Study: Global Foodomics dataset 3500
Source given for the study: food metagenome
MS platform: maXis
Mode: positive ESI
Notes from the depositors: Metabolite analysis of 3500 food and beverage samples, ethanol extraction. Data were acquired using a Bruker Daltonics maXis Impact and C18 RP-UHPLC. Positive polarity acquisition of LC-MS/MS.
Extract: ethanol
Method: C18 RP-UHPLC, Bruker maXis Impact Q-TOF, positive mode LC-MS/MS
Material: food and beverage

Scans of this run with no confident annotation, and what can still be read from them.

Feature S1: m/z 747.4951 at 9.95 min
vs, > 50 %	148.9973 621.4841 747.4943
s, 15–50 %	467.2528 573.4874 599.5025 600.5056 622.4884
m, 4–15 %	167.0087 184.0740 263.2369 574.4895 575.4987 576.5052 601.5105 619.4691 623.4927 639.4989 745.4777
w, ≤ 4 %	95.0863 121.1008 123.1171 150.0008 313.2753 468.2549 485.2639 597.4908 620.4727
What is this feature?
[M+Na]+ of C41H73O8P; a weak lead is CCCCCC=CCC=CCCCCCCCC(=O)OCC(COP(=O)(O)OCC)OC(=O)CCCCCCCC=CCC=CCCCCC or something close to it. Likely class: Glycerophospholipids. (p = 0.51).
Possible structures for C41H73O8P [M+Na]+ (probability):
  CCCCCC=CCC=CCCCCCCCC(=O)OCC(COP(=O)(O)OCC)OC(=O)CCCCCCCC=CCC=CCCCCC 0.51
  CCCC=CCC=CCCCCCCCC(=O)OCC(COP(=O)(O)OCC)OC(=O)CCCCCCCCCC=CCC=CCCCCC 0.07
  CCCCC=CCC=CCCCCCCCC(=O)OCC(COP(=O)(O)OCC)OC(=O)CCCCCCCC=CCC=CCCCCCC 0.03
  something else 0.39
Peak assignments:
  m/z 747.4943 C41H73NaO8P+ (precursor)
  m/z 639.4989 C41H67O5+
  m/z 575.4987 C35H68NaO4+
  m/z 467.2528 C23H41NaO6P+
  m/z 263.2369 C18H31O+
  m/z 167.0087 C2H9NaO5P+
  m/z 148.9973 C2H7NaO4P+

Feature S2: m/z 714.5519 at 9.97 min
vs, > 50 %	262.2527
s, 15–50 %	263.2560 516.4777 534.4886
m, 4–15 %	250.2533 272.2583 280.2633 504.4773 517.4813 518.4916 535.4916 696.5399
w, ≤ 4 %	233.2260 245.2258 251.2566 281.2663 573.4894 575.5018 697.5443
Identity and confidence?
A weak lead: HexCer 34:2;O3, C40H75NO9, [M+H]+. (p = 0.53).
Peak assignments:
  m/z 696.5399 C40H74NO8+ loss of H2O
  m/z 534.4886 C34H64NO3+
  m/z 518.4916 C34H64NO2+
  m/z 516.4777 C34H62NO2+
  m/z 504.4773 C33H62NO2+
  m/z 280.2633 C18H34NO+
  m/z 272.2583 C16H34NO2+
  m/z 262.2527 C18H32N+
  m/z 250.2533 C17H32N+

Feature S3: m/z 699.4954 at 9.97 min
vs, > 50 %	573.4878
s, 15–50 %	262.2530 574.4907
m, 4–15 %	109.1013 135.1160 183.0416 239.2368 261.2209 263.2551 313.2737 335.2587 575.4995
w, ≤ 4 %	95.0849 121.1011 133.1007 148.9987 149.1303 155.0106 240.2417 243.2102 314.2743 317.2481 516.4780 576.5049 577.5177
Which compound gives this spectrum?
[M+H]+ of C39H71O8P; a weak lead is CCC=CCC=CCC=CCCCCCCCC(=O)OC(COC(=O)CCCCCCCCCCCCCCC)COP(=O)(O)OCC or something close to it. Likely class: Glycerophospholipids. (p = 0.67).
Possible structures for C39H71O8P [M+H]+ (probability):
  CCC=CCC=CCC=CCCCCCCCC(=O)OC(COC(=O)CCCCCCCCCCCCCCC)COP(=O)(O)OCC 0.67
  CCC=CCC=CCC=CCCCCCCCC(=O)OCC(COP(=O)(O)OCC)OC(=O)CCCCCCCCCCCCCCC (in silico) 0.04
  something else 0.29
Peak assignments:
  m/z 573.4878 C37H65O4+
  m/z 335.2587 C21H35O3+
  m/z 313.2737 C19H37O3+
  m/z 261.2209 C18H29O+
  m/z 239.2368 C16H31O+
  m/z 183.0416 C5H12O5P+
  m/z 135.1160 C10H15+
  m/z 109.1013 C8H13+

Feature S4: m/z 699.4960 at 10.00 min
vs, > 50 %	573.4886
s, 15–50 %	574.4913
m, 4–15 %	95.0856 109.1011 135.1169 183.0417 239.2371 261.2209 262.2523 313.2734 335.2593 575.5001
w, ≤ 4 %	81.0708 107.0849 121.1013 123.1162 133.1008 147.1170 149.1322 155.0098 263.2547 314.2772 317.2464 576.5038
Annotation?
[M+H]+ of C39H71O8P; a weak lead is CCC=CCC=CCC=CCCCCCCCC(=O)OC(COC(=O)CCCCCCCCCCCCCCC)COP(=O)(O)OCC or something close to it. Likely class: Glycerophospholipids. (p = 0.68).
Possible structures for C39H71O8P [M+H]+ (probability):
  CCC=CCC=CCC=CCCCCCCCC(=O)OC(COC(=O)CCCCCCCCCCCCCCC)COP(=O)(O)OCC 0.68
  CCC=CCC=CCC=CCCCCCCCC(=O)OCC(COP(=O)(O)OCC)OC(=O)CCCCCCCCCCCCCCC (in silico) 0.04
  something else 0.28
Peak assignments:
  m/z 573.4886 C37H65O4+
  m/z 335.2593 C21H35O3+
  m/z 313.2734 C19H37O3+
  m/z 261.2209 C18H29O+
  m/z 239.2371 C16H31O+
  m/z 183.0417 C5H12O5P+
  m/z 135.1169 C10H15+
  m/z 109.1011 C8H13+
  m/z 95.0856 C7H11+

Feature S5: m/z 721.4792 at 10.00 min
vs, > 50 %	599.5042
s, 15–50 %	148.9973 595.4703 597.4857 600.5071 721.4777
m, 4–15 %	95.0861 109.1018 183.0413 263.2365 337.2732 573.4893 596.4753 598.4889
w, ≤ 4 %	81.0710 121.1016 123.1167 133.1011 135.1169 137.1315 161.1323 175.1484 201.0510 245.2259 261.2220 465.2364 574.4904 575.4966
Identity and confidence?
Best ion formula, uncertain: C39H71NaO8P+.

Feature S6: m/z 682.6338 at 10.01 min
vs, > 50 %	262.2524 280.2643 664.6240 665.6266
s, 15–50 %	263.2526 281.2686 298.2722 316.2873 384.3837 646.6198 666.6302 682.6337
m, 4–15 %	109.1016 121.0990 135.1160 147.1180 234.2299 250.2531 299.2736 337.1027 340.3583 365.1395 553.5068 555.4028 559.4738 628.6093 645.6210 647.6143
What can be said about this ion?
C42H84NO5+; most likely C42H83NO5 as [M+H]+. No structure assigned. Likely class: Sphingolipids. This scan alone may not settle the call. (p = 0.92).
Peak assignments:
  m/z 682.6337 C42H84NO5+ (precursor)
  m/z 664.6240 C42H82NO4+ loss of H2O
  m/z 384.3837 C24H50NO2+
  m/z 340.3583 C22H46NO+
  m/z 280.2643 C18H34NO+
  m/z 262.2524 C18H32N+
  m/z 250.2531 C17H32N+
  m/z 135.1160 C10H15+
  m/z 109.1016 C8H13+

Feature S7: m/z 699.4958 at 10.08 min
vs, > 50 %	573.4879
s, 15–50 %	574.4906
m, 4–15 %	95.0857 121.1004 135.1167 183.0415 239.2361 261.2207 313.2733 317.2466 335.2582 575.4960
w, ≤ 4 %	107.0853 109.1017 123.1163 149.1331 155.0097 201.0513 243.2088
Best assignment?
[M+H]+ of C39H71O8P; a weak lead is CCC=CCC=CCC=CCCCCCCCC(=O)OC(COC(=O)CCCCCCCCCCCCCCC)COP(=O)(O)OCC or something close to it. Likely class: Glycerophospholipids. (p = 0.68).
Possible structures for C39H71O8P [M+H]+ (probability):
  CCC=CCC=CCC=CCCCCCCCC(=O)OC(COC(=O)CCCCCCCCCCCCCCC)COP(=O)(O)OCC 0.68
  CCC=CCC=CCC=CCCCCCCCC(=O)OCC(COP(=O)(O)OCC)OC(=O)CCCCCCCCCCCCCCC (in silico) 0.04
  something else 0.28
Peak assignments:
  m/z 573.4879 C37H65O4+
  m/z 335.2582 C21H35O3+
  m/z 317.2466 C21H33O2+
  m/z 313.2733 C19H37O3+
  m/z 261.2207 C18H29O+
  m/z 239.2361 C16H31O+
  m/z 183.0415 C5H12O5P+
  m/z 135.1167 C10H15+
  m/z 121.1004 C9H13+
  m/z 95.0857 C7H11+

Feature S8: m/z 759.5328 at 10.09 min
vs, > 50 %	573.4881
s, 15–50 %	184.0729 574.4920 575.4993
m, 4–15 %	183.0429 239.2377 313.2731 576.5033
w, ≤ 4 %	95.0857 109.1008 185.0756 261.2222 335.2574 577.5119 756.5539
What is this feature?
Best ion formula, uncertain: C41H77NO9P+. The selected precursor is its M+1 isotope peak. (p = 0.54)

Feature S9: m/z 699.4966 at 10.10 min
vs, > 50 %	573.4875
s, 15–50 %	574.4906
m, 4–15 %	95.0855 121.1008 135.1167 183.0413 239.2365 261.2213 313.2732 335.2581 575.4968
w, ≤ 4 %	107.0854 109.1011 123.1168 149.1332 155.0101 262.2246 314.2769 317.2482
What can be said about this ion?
[M+H]+ of C39H71O8P; a weak lead is CCC=CCC=CCC=CCCCCCCCC(=O)OC(COC(=O)CCCCCCCCCCCCCCC)COP(=O)(O)OCC or something close to it. Likely class: Glycerophospholipids. (p = 0.68).
Possible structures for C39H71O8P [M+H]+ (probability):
  CCC=CCC=CCC=CCCCCCCCC(=O)OC(COC(=O)CCCCCCCCCCCCCCC)COP(=O)(O)OCC 0.68
  CCC=CCC=CCC=CCCCCCCCC(=O)OCC(COP(=O)(O)OCC)OC(=O)CCCCCCCCCCCCCCC (in silico) 0.04
  something else 0.28
Peak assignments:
  m/z 573.4875 C37H65O4+
  m/z 335.2581 C21H35O3+
  m/z 313.2732 C19H37O3+
  m/z 261.2213 C18H29O+
  m/z 239.2365 C16H31O+
  m/z 183.0413 C5H12O5P+
  m/z 135.1167 C10H15+
  m/z 121.1008 C9H13+
  m/z 95.0855 C7H11+

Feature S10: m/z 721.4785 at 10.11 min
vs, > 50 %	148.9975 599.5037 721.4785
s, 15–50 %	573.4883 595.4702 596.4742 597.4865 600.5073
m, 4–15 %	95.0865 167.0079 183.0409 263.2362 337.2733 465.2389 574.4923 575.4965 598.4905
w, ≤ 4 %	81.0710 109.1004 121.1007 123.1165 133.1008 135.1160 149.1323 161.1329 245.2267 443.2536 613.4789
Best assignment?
Best ion formula, uncertain: C39H71NaO8P+. Likely class: Glycerophospholipids. (p = 0.88).
Peak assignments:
  m/z 721.4785 C39H71NaO8P+ (precursor)
  m/z 597.4865 C37H66NaO4+
  m/z 573.4883 C37H65O4+
  m/z 465.2389 C23H39NaO6P+
  m/z 337.2733 C21H37O3+
  m/z 263.2362 C18H31O+
  m/z 167.0079 C2H9NaO5P+
  m/z 148.9975 C2H7NaO4P+

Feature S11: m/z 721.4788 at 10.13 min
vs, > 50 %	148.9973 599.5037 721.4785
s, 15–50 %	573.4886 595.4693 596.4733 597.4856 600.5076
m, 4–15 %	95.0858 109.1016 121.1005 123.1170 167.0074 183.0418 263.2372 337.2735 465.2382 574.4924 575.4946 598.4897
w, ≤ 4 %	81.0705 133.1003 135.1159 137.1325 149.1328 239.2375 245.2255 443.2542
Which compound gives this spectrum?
Best ion formula, uncertain: C39H71NaO8P+. Likely class: Glycerophospholipids. (p = 0.88).
Peak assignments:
  m/z 721.4785 C39H71NaO8P+ (precursor)
  m/z 597.4856 C37H66NaO4+
  m/z 573.4886 C37H65O4+
  m/z 465.2382 C23H39NaO6P+
  m/z 337.2735 C21H37O3+
  m/z 263.2372 C18H31O+
  m/z 167.0074 C2H9NaO5P+
  m/z 148.9973 C2H7NaO4P+
  m/z 123.1170 C9H15+
  m/z 121.1005 C9H13+
  m/z 109.1016 C8H13+
  m/z 95.0858 C7H11+

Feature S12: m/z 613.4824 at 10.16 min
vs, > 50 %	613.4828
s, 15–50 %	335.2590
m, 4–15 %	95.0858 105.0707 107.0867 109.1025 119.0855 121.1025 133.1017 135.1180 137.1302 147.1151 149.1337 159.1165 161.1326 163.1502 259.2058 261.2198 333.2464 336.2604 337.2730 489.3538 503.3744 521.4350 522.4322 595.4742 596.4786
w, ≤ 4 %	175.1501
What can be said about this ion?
C39H65O5+; most likely C39H64O5 as [M+H]+. No structure assigned. Likely class: Glycerolipids. (p = 0.90).
Peak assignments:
  m/z 613.4828 C39H65O5+ (precursor)
  m/z 596.4786 C39H64O4+•
  m/z 595.4742 C39H63O4+ loss of H2O
  m/z 521.4350 C36H57O2+ loss of C3H8O3
  m/z 503.3744 C31H51O5+
  m/z 337.2730 C21H37O3+
  m/z 335.2590 C21H35O3+
  m/z 259.2058 C18H27O+
  m/z 161.1326 C12H17+
  m/z 159.1165 C12H15+
  m/z 133.1017 C10H13+
  m/z 119.0855 C9H11+
  m/z 105.0707 C8H9+
  m/z 95.0858 C7H11+

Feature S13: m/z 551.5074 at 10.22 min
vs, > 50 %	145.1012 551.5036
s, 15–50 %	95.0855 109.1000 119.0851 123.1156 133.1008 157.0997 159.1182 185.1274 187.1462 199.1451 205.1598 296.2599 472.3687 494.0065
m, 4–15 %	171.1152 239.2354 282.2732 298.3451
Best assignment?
Fragments with one fitting formula: 145.1012 C11H13+, 133.1008 C10H13+, 119.0851 C9H11+, 95.0855 C7H11+.

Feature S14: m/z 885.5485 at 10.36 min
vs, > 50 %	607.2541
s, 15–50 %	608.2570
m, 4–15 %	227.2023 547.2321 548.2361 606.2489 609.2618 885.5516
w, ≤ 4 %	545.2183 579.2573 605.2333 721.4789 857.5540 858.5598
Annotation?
C55H73N4O6+; most likely C55H72N4O6 as [M+H]+. No structure assigned. Likely class: Tetrapyrroles and derivatives. (p = 0.88).
Possible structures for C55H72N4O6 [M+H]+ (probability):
  C=CC1=C(C)C2=NC1=CC1=NC(=C(CC)C1=CO)C=c1[nH]c3c(c1C)C(=O)C(C(=O)OC)C=3C1=NC(=C2)C(C)C1CCC(=O)OCC=C(C)CCCC(C)CCCC(C)CCCC(C)C 0.30
  C=CC1=C(C)C2=NC1=CC1=NC(=CC3=NC4=C(C5=NC(=C2)C(C)C5CCC(=O)OCC=C(C)CCCC(C)CCCC(C)CCCC(C)C)C(O)(C(=O)OC)C(=O)C4=C3C)C(CC)=C1C 0.07
  C=CC1=C2C=C3N=C(C=c4[nH]c5c(c4C)C(=O)C(C(=O)OC)C=5C4=NC(=CC(=N2)C1=CO)C(C)C4CCC(=O)OCC=C(C)CCCC(C)CCCC(C)CCCC(C)C)C(CC)=C3C 0.04
  something else 0.59
Peak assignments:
  m/z 885.5516 C55H73N4O6+ (precursor)
  m/z 607.2541 C35H35N4O6+
  m/z 606.2489 C35H34N4O6+•
  m/z 547.2321 C33H31N4O4+

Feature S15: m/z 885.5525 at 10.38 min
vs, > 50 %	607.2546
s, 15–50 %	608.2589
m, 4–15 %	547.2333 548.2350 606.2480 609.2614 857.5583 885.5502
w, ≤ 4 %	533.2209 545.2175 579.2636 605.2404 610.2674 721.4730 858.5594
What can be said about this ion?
C55H73N4O6+; most likely C55H72N4O6 as [M+H]+. No structure assigned. Likely class: Tetrapyrroles and derivatives. (p = 0.88).
Possible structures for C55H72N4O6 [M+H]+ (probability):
  C=CC1=C(C)C2=NC1=CC1=NC(=C(CC)C1=CO)C=c1[nH]c3c(c1C)C(=O)C(C(=O)OC)C=3C1=NC(=C2)C(C)C1CCC(=O)OCC=C(C)CCCC(C)CCCC(C)CCCC(C)C 0.30
  C=CC1=C(C)C2=NC1=CC1=NC(=CC3=NC4=C(C5=NC(=C2)C(C)C5CCC(=O)OCC=C(C)CCCC(C)CCCC(C)CCCC(C)C)C(O)(C(=O)OC)C(=O)C4=C3C)C(CC)=C1C 0.07
  C=CC1=C2C=C3N=C(C=c4[nH]c5c(c4C)C(=O)C(C(=O)OC)C=5C4=NC(=CC(=N2)C1=CO)C(C)C4CCC(=O)OCC=C(C)CCCC(C)CCCC(C)CCCC(C)C)C(CC)=C3C 0.04
  something else 0.59
Peak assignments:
  m/z 885.5502 C55H73N4O6+ (precursor)
  m/z 857.5583 C54H73N4O5+ loss of CO
  m/z 607.2546 C35H35N4O6+
  m/z 606.2480 C35H34N4O6+•
  m/z 547.2333 C33H31N4O4+

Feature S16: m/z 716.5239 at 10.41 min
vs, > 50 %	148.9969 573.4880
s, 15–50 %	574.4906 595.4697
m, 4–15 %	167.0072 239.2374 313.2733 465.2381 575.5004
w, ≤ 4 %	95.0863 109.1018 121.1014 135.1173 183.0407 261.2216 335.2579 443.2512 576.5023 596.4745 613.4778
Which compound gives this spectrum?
[M+NH4]+ of C39H71O8P; a weak lead is CCC=CCC=CCC=CCCCCCCCC(=O)OC(COC(=O)CCCCCCCCCCCCCCC)COP(=O)(O)OCC or something close to it. (p = 0.67).
Possible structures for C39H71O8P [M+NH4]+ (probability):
  CCC=CCC=CCC=CCCCCCCCC(=O)OC(COC(=O)CCCCCCCCCCCCCCC)COP(=O)(O)OCC 0.67
  something else 0.33
Peak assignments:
  m/z 595.4697 C32H68O7P+
  m/z 575.5004 C37H67O4+
  m/z 573.4880 C37H65O4+
  m/z 313.2733 C19H37O3+
  m/z 239.2374 C16H31O+

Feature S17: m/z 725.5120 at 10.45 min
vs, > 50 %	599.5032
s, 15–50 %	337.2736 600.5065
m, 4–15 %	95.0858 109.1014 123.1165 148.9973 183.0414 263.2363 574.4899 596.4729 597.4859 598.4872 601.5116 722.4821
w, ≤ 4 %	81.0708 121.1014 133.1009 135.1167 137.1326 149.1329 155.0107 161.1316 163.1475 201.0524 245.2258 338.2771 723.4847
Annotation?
C41H74O8P+; most likely C41H73O8P as [M+H]+. No structure assigned. (p = 0.98).
Possible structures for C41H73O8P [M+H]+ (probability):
  CCCCCC=CCC=CCCCCCCCC(=O)OCC(COP(=O)(O)OCC)OC(=O)CCCCCCCC=CCC=CCCCCC 0.30
  CCC=CCC=CCC=CCCCCCCCCCC(=O)OC(COC(=O)CCCCCCCC=CCCCCCC)COP(=O)(O)OCC 0.09
  something else 0.61
Peak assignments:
  m/z 599.5032 C39H67O4+
  m/z 337.2736 C21H37O3+
  m/z 263.2363 C18H31O+
  m/z 183.0414 C5H12O5P+
  m/z 123.1165 C9H15+
  m/z 109.1014 C8H13+
  m/z 95.0858 C7H11+

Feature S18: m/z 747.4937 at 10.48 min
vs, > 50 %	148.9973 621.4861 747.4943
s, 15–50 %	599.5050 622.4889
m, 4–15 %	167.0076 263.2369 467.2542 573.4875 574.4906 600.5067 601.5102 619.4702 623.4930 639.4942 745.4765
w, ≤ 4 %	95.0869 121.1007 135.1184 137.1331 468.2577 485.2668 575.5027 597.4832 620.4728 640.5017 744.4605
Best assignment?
[M+Na]+ of C41H73O8P; a weak lead is CCCCCC=CCC=CCCCCCCCC(=O)OCC(COP(=O)(O)OCC)OC(=O)CCCCCCCC=CCC=CCCCCC or something close to it. Likely class: Glycerophospholipids. (p = 0.52).
Possible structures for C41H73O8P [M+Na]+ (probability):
  CCCCCC=CCC=CCCCCCCCC(=O)OCC(COP(=O)(O)OCC)OC(=O)CCCCCCCC=CCC=CCCCCC 0.52
  CCCC=CCC=CCCCCCCCC(=O)OCC(COP(=O)(O)OCC)OC(=O)CCCCCCCCCC=CCC=CCCCCC 0.07
  CCCCC=CCC=CCCCCCCCC(=O)OCC(COP(=O)(O)OCC)OC(=O)CCCCCCCC=CCC=CCCCCCC 0.03
  something else 0.38
Peak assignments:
  m/z 747.4943 C41H73NaO8P+ (precursor)
  m/z 639.4942 C39H68NaO5+
  m/z 599.5050 C39H67O4+
  m/z 263.2369 C18H31O+
  m/z 167.0076 C2H9NaO5P+
  m/z 148.9973 C2H7NaO4P+

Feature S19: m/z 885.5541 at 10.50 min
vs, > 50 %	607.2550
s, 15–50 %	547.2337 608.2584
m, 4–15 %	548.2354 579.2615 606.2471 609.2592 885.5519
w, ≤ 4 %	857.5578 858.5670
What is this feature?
C55H73N4O6+; most likely C55H72N4O6 as [M+H]+. No structure assigned. Likely class: Tetrapyrroles and derivatives. (p = 0.89).
Possible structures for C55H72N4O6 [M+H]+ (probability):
  C=CC1=C(C)C2=NC1=CC1=NC(=C(CC)C1=CO)C=c1[nH]c3c(c1C)C(=O)C(C(=O)OC)C=3C1=NC(=C2)C(C)C1CCC(=O)OCC=C(C)CCCC(C)CCCC(C)CCCC(C)C 0.30
  C=CC1=C(C)C2=NC1=CC1=NC(=CC3=NC4=C(C5=NC(=C2)C(C)C5CCC(=O)OCC=C(C)CCCC(C)CCCC(C)CCCC(C)C)C(O)(C(=O)OC)C(=O)C4=C3C)C(CC)=C1C 0.07
  C=CC1=C2C=C3N=C(C=c4[nH]c5c(c4C)C(=O)C(C(=O)OC)C=5C4=NC(=CC(=N2)C1=CO)C(C)C4CCC(=O)OCC=C(C)CCCC(C)CCCC(C)CCCC(C)C)C(CC)=C3C 0.04
  something else 0.59
Peak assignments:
  m/z 885.5519 C55H73N4O6+ (precursor)
  m/z 607.2550 C35H35N4O6+
  m/z 606.2471 C35H34N4O6+•
  m/z 579.2615 C34H35N4O5+
  m/z 547.2337 C33H31N4O4+
